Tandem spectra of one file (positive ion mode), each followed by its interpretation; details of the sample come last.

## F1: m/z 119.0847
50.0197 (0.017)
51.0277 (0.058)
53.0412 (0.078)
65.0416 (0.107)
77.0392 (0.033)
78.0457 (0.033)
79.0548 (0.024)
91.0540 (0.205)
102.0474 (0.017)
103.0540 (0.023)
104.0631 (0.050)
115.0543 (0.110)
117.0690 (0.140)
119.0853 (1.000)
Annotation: The ion is C9H11+. RT 0.6 min.

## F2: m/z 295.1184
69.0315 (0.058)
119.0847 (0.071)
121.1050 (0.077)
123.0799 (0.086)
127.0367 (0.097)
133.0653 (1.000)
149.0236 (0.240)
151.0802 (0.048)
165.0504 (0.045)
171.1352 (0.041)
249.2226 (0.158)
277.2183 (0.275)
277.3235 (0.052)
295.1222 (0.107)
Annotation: The ion is C15H19O6+. This scan alone may not settle the call. RT 0.6 min.
Assigned peaks: 119.0847 C9H11+; 123.0799 C8H11O+; 133.0653 C9H9O+; 149.0236 C8H5O3+

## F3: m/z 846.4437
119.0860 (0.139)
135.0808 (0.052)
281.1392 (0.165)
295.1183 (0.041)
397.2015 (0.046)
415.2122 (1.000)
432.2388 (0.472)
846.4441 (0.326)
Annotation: Fragments with one fitting formula: 135.0808 C9H11O+, 119.0860 C9H11+. RT 0.8 min.

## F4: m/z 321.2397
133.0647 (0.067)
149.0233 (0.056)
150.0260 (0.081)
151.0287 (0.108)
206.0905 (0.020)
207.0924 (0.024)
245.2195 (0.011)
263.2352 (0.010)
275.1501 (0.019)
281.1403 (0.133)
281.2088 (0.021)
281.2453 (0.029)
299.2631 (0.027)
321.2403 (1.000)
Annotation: Tentative composition C18H34NaO3+. This ion alone may not settle the call. RT 1.0 min.

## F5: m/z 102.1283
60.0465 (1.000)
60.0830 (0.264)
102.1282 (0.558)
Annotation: Tentative composition C6H16N+. Some main peaks are unassigned, so the spectrum may be mixed. RT 1.2 min.

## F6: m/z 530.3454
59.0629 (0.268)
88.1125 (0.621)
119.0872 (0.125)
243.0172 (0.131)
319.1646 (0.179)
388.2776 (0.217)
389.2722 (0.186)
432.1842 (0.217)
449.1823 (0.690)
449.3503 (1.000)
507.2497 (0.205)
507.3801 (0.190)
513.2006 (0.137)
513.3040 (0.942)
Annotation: Fragments with one fitting formula: 88.1125 C5H14N+. RT 1.3 min.

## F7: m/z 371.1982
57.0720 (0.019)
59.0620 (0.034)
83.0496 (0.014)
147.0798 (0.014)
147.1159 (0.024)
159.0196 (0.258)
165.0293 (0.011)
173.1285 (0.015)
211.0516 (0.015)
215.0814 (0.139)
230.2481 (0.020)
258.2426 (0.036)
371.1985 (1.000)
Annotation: Reads as metal adduct ion. RT 1.3 min.

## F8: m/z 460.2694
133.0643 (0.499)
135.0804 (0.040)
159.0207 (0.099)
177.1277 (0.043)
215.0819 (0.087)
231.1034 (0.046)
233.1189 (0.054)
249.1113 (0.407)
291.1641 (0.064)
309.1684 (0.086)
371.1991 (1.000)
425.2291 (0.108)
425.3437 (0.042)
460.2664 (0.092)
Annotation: Tentative composition C26H38NO6+. RT 1.3 min.
Assigned peaks: 133.0643 C9H9O+; 135.0804 C9H11O+; 177.1277 C12H17O+; 249.1113 C14H17O4+; 309.1684 C17H25O5+; 371.1991 C26H27O2+ (loss of H11NO4); 425.2291 C26H33O5+ (loss of H2O + NH3); 460.2664 C26H38NO6+ precursor

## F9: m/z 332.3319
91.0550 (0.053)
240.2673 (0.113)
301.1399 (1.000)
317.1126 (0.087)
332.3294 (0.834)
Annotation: Tentative composition C23H42N+. This scan alone may not settle the call. Some main peaks are unassigned, so the spectrum may be mixed. RT 1.5 min.

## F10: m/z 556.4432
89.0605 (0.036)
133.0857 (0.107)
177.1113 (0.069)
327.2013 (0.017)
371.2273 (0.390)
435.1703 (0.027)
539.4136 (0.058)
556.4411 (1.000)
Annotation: Likely Octaethylene glycol monododecyl ether, CCCCCCCCCCCCOCCOCCOCCOCCOCCOCCOCCOCCO or a close isomer (C28H58O9, [M+NH4]+). Class: Organooxygen compounds. RT 1.5 min.
Assigned peaks: 89.0605 C4H9O2+; 133.0857 C6H13O3+; 177.1113 C8H17O4+; 327.2013 C14H31O8+; 371.2273 C16H35O9+; 539.4136 C28H59O9+ (loss of NH3); 556.4411 C28H62NO9+ precursor
Candidates for C28H58O9 [M+NH4]+, with the chance of each: Octaethylene glycol monododecyl ether, CCCCCCCCCCCCOCCOCCOCCOCCOCCOCCOCCOCCO 0.71; something else 0.29

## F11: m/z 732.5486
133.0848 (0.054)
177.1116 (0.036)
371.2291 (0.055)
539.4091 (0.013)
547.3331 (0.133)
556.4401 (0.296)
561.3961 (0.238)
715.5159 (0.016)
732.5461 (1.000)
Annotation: Tentative composition C36H78NO13+. This scan alone may not settle the call. RT 1.5 min.

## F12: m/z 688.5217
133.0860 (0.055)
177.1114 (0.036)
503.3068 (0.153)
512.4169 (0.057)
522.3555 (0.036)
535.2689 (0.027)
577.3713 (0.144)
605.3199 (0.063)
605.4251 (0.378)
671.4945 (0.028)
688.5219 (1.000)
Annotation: Ion C34H74NO12+, likely [M+NH4]+ of C34H70O12; structure open. RT 1.6 min.

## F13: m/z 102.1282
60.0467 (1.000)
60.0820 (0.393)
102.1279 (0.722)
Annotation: Tentative composition C6H16N+. RT 1.6 min.

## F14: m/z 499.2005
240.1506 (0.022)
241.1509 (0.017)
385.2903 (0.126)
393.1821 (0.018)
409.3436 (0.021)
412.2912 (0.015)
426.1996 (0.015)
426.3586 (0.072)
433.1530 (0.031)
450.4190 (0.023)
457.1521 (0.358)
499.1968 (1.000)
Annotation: Tentative composition C22H38NaO7P2+. This ion alone may not settle the call. RT 1.8 min.
Assigned peaks: 457.1521 C19H32NaO7P2+ (loss of C3H6); 499.1968 C22H38NaO7P2+ precursor

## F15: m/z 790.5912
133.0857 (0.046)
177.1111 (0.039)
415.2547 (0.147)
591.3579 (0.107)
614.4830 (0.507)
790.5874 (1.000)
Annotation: Tentative composition C39H84NO14+. This spectrum alone may not be enough to confirm it. RT 1.8 min.

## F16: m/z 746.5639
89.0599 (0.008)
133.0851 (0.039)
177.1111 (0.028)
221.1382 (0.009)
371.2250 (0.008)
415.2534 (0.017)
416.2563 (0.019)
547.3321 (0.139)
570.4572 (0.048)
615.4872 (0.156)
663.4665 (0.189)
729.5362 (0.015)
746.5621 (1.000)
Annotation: Tentative composition C37H80NO13+. RT 1.8 min.

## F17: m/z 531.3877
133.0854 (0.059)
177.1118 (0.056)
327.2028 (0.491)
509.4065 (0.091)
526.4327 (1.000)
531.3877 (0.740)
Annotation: The ion is C27H56NaO8+. This ion alone may not settle the call. RT 1.9 min.

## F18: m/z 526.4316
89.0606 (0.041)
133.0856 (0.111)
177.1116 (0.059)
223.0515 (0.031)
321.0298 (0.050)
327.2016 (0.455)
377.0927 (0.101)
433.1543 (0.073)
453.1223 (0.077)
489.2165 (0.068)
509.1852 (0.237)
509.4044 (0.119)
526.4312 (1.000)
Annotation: Ion C27H60NO8+, likely [M+NH4]+ of C27H56O8; structure open. This scan alone may not settle the call. RT 2.1 min.
Assigned peaks: 327.2016 C14H31O8+; 509.4044 C27H57O8+ (loss of NH3); 526.4312 C27H60NO8+ precursor

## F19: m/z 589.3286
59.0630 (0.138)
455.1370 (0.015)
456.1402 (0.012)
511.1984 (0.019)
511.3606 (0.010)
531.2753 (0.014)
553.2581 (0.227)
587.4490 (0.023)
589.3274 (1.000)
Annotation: Tentative composition C35H45N2O6+. This ion alone may not settle the call. RT 2.1 min.

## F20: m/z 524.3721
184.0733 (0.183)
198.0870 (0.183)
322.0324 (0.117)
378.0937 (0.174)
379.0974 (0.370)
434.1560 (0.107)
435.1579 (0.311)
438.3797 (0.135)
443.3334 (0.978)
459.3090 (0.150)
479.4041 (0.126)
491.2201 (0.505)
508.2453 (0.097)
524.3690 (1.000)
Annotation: Tentative composition C26H55NO7P+. RT 2.2 min.

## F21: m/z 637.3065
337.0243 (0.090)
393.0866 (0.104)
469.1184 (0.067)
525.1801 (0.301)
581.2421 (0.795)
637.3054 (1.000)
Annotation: Tentative composition C33H51O8P2+. This ion alone may not settle the call. RT 2.7 min.
Assigned peaks: 393.0866 C15H23O8P2+; 469.1184 C21H27O8P2+; 525.1801 C25H35O8P2+; 581.2421 C29H43O8P2+ (loss of C4H8); 637.3054 C33H51O8P2+ precursor

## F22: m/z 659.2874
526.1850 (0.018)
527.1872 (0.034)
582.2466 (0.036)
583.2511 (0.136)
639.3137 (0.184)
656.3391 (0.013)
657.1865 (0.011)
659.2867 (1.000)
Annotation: Tentative composition C33H50NaO8P2+. This ion alone may not settle the call. RT 2.7 min.

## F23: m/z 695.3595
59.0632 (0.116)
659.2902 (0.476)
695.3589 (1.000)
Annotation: Tentative composition C35H57N2O8P2+. This ion alone may not settle the call. RT 2.7 min.

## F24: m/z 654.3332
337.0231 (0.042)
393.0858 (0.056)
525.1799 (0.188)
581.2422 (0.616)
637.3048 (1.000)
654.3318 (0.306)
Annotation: Tentatively CC(C)(C)c1ccc(OP2(=O)OCC3(CO2)COP(=O)(Oc2ccc(C(C)(C)C)cc2C(C)(C)C)OC3)c(C(C)(C)C)c1 (C33H50O8P2, [M+NH4]+). RT 2.7 min.
Assigned peaks: 337.0231 C11H15O8P2+; 393.0858 C15H23O8P2+; 525.1799 C25H35O8P2+; 581.2422 C29H43O8P2+ (loss of C4H11N); 637.3048 C33H51O8P2+ (loss of NH3); 654.3318 C33H54NO8P2+ precursor
Candidates for C33H50O8P2 [M+NH4]+, with the chance of each: CC(C)(C)c1ccc(OP2(=O)OCC3(CO2)COP(=O)(Oc2ccc(C(C)(C)C)cc2C(C)(C)C)OC3)c(C(C)(C)C)c1 0.63; something else 0.37

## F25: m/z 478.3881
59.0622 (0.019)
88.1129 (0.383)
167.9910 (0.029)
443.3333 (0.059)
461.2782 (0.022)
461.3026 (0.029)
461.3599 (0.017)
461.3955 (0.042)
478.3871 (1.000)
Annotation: Tentative composition C29H52NO4+. This scan alone may not settle the call. RT 2.9 min.
Assigned peaks: 88.1129 C5H14N+; 461.3599 C29H49O4+ (loss of NH3); 478.3871 C29H52NO4+ precursor

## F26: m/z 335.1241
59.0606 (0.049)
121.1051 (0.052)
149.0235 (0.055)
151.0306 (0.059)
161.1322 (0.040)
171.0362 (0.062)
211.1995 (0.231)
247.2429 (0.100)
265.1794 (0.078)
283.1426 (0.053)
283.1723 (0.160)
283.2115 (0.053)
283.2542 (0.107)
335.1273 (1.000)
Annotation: Fragments with one fitting formula: 161.1322 C12H17+, 59.0606 C2H7N2+. RT 2.9 min.

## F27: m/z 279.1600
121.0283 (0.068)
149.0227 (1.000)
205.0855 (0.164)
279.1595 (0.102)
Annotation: Tentatively Dibutyl phthalate, CCCCOC(=O)c1ccccc1C(=O)OCCCC or a related isomer (C16H22O4, [M+H]+). Class: Benzene and substituted derivatives. RT 3.0 min.
Assigned peaks: 121.0283 C7H5O2+; 149.0227 C8H5O3+; 205.0855 C12H13O3+ (loss of C4H10O); 279.1595 C16H23O4+ precursor
Candidates for C16H22O4 [M+H]+, with the chance of each: Dibutyl phthalate, CCCCOC(=O)c1ccccc1C(=O)OCCCC 0.36; Octyl hydrogen phthalate, CCCCCCCCOC(=O)c1ccccc1C(=O)O 0.09; Butyl isobutyl phthalate, CCCCOC(=O)c1ccccc1C(=O)OCC(C)C 0.09; Diisobutyl phthalate, CC(C)COC(=O)c1ccccc1C(=O)OCC(C)C 0.05; something else 0.41

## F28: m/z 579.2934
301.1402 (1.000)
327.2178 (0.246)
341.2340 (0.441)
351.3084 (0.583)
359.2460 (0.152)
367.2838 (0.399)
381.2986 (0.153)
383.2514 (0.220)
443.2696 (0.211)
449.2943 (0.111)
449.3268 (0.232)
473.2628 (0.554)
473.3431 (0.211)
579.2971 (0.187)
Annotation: Tentative composition C32H44NaO8+. RT 3.2 min.
Assigned peaks: 301.1402 C16H22NaO4+; 327.2178 C18H31O5+; 341.2340 C19H33O5+; 367.2838 C22H39O4+; 473.2628 C29H38NaO4+; 579.2971 C32H44NaO8+ precursor

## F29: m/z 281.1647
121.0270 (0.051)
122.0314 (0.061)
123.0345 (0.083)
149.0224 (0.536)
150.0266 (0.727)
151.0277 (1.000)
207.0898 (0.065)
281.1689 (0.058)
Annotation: Tentative composition C16H23O4+. The selected precursor is its M+2 isotope peak. RT 3.5 min.

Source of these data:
Run details: run type: pooled QC
Data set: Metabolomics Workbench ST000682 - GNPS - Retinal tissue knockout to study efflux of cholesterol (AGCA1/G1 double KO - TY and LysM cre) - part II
